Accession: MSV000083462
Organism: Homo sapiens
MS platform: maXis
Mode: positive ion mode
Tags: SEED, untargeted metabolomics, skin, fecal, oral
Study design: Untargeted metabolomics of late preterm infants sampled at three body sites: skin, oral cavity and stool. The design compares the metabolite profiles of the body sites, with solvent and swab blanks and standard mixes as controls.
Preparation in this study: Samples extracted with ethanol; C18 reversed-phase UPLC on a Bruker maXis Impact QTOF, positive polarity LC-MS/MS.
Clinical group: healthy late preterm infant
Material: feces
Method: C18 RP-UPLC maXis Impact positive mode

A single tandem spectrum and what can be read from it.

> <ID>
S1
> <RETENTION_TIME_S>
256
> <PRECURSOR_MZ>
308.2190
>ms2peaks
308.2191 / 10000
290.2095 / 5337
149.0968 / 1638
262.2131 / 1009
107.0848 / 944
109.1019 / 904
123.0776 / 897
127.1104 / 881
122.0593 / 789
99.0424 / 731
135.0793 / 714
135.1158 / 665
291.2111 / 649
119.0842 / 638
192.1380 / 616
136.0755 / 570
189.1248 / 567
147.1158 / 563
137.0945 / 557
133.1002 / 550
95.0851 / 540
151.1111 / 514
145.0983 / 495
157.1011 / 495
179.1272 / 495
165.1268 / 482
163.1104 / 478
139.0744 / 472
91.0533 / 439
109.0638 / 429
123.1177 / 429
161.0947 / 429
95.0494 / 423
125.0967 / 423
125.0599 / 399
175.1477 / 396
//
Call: Ion C18H30NO3+, likely [M+H]+ of C18H29NO3; structure open. This scan alone may not settle the call.
Peaks: 290.2095 = C18H28NO2+ (loss of H2O); 192.1380 = C12H18NO+; 175.1477 = C13H19+; 165.1268 = C11H17O+; 163.1104 = C11H15O+; 157.1011 = C12H13+; 151.1111 = C10H15O+; 149.0968 = C10H13O+; 147.1158 = C11H15+; 139.0744 = C8H11O2+; 136.0755 = C8H10NO+; 135.1158 = C10H15+; 135.0793 = C9H11O+; 133.1002 = C10H13+; 127.1104 = C8H15O+; 125.0967 = C8H13O+; 125.0599 = C7H9O2+; 123.1177 = C9H15+; 122.0593 = C7H8NO+; 119.0842 = C9H11+; 109.1019 = C8H13+; 109.0638 = C7H9O+; 107.0848 = C8H11+; 95.0851 = C7H11+; 95.0494 = C6H7O+; 91.0533 = C7H7+
